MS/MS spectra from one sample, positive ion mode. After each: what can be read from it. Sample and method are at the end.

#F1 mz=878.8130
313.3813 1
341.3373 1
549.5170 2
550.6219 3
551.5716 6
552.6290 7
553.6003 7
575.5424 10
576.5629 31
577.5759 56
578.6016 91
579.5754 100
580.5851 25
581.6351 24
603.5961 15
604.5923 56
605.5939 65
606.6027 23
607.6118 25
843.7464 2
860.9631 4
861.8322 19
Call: Composition C55H106NO6+; not identified further. The selected precursor is its M+2 isotope peak. Observed at 1703 s.

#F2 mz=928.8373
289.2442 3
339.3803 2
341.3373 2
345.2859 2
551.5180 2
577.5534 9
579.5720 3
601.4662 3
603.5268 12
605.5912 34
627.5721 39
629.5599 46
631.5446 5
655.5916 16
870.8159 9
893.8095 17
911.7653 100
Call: Composition C59H110NO6+; not identified further. Observed at 1706 s.

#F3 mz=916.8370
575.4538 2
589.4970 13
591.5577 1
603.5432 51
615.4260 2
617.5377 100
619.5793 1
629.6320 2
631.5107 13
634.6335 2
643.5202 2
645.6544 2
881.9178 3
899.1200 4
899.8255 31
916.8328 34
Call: Best ion formula, uncertain: C58H110NO6+. Observed at 1708 s.

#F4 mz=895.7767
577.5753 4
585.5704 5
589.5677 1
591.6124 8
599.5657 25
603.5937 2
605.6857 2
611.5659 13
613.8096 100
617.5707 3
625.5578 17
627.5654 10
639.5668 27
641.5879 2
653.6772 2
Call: Composition C56H104NaO6+; not identified further. A better scan would help confirm this. Observed at 1709 s.

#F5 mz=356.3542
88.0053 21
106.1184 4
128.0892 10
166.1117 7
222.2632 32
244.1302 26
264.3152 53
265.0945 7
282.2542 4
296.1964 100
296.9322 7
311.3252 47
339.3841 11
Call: Composition C22H46NO2+; not identified further. Some main peaks are unassigned, so the spectrum may be mixed. Observed at 1710 s.

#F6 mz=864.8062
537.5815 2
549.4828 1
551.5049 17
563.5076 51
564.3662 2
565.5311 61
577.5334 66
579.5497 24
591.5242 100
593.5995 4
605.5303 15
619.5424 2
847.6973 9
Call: Composition C54H106NO6+; not identified further. Class: Glycerolipids. A better scan would help confirm this. Observed at 1712 s.
Fragment ions: 551.5049 C35H67O4+; 563.5076 C36H67O4+; 591.5242 C37H69NO4+•

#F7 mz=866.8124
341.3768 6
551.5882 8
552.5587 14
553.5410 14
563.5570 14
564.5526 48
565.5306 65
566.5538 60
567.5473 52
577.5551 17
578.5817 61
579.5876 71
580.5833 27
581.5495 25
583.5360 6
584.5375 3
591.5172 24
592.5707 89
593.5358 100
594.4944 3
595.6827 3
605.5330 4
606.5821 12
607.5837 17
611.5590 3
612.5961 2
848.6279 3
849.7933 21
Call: Composition C54H106NO6+; not identified further. The selected precursor is its M+2 isotope peak. Observed at 1712 s.

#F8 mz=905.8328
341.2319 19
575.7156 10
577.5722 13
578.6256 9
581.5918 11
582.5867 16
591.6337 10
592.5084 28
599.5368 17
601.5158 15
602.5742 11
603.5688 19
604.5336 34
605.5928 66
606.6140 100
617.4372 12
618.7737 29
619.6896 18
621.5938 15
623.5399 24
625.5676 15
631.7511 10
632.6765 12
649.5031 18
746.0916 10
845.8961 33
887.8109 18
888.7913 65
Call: Best ion formula, uncertain: C56H109N2O6+. This ion alone may not settle the call. Observed at 1713 s.

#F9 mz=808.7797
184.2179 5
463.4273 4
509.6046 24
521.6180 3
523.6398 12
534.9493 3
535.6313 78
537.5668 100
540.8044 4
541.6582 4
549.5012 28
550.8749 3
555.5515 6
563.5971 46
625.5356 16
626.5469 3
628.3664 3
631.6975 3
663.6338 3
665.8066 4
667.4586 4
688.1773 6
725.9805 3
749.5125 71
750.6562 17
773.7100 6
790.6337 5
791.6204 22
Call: Best ion formula, uncertain: C51H102NO5+. A better scan would help confirm this. Observed at 1715 s.

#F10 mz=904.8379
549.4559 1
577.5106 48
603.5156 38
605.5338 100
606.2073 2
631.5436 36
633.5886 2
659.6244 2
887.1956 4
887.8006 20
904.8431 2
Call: Best ion formula, uncertain: C57H110NO6+. Observed at 1718 s.

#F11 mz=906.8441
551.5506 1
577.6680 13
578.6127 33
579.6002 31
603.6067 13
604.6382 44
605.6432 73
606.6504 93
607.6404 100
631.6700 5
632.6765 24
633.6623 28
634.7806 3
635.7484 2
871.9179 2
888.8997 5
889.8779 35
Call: Best ion formula, uncertain: C57H110NO6+. The selected precursor is its M+2 isotope peak. Observed at 1721 s.

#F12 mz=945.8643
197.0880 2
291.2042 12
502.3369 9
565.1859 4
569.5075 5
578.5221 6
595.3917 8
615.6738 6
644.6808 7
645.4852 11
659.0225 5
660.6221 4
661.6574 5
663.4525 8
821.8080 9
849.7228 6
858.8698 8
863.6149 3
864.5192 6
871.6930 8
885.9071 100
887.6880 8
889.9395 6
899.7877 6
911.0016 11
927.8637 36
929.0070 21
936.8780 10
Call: Best ion formula, uncertain: C59H113N2O6+. This ion alone may not settle the call. Observed at 1721 s.

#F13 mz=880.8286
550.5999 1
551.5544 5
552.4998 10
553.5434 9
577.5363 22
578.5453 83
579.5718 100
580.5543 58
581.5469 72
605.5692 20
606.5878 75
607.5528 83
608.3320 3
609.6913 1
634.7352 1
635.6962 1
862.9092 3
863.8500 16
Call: Best ion formula, uncertain: C55H108NO6+. The selected precursor is its M+2 isotope peak. Observed at 1722 s.

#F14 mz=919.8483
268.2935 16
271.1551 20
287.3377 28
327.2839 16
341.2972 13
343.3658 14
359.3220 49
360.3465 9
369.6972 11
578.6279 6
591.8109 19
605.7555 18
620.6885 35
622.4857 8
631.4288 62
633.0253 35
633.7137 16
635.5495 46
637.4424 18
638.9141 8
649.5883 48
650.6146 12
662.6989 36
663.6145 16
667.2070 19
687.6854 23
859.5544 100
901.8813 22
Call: Best ion formula, uncertain: C57H111N2O6+. This ion alone may not settle the call. Observed at 1723 s.

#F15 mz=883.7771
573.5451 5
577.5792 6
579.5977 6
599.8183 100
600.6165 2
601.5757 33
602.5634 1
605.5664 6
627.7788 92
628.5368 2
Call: Composition C55H104NaO6+; not identified further. A better scan would help confirm this. Observed at 1723 s.

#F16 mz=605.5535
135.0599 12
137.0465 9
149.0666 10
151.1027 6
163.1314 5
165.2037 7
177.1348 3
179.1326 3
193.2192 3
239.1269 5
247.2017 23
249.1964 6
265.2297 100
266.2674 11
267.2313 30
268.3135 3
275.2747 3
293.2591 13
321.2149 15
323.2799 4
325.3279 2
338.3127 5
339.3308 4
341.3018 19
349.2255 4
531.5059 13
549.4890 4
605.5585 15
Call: Composition C39H73O4+; not identified further. A better scan would help confirm this. Some main peaks are unassigned, so the spectrum may be mixed. Observed at 1725 s.

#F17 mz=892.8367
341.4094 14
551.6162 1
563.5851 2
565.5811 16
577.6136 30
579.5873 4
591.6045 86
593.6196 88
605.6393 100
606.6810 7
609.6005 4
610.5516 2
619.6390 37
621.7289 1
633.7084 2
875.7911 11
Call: Best ion formula, uncertain: C56H110NO6+. A better scan would help confirm this. Observed at 1731 s.

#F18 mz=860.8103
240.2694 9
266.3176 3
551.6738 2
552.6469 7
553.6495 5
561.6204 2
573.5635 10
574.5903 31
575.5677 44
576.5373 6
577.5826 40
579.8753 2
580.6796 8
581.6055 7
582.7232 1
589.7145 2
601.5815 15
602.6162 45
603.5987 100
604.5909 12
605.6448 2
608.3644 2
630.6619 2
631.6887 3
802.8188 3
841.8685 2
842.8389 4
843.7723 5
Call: Best ion formula, uncertain: C55H106NO5+. Observed at 1732 s.
Fragment ions: 240.2694 C16H34N+; 573.5635 C39H73O2+; 576.5373 C37H70NO3+; 581.6055 C42H77+; 601.5815 C37H77O5+

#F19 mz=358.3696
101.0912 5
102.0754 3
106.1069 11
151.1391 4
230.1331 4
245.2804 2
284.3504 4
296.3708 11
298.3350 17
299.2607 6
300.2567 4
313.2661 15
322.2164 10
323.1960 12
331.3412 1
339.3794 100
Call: Best ion formula, uncertain: C22H48NO2+. Observed at 1733 s.

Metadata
Species: Homo sapiens
MS platform: LTQ Orbitrap Velos
Study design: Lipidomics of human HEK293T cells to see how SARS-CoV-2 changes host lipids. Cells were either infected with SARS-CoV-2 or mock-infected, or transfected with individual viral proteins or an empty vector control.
Run details: time: 48 h; treatment: viral protein NSP4 plasmid; strain: HEK293T; material: cells
Title: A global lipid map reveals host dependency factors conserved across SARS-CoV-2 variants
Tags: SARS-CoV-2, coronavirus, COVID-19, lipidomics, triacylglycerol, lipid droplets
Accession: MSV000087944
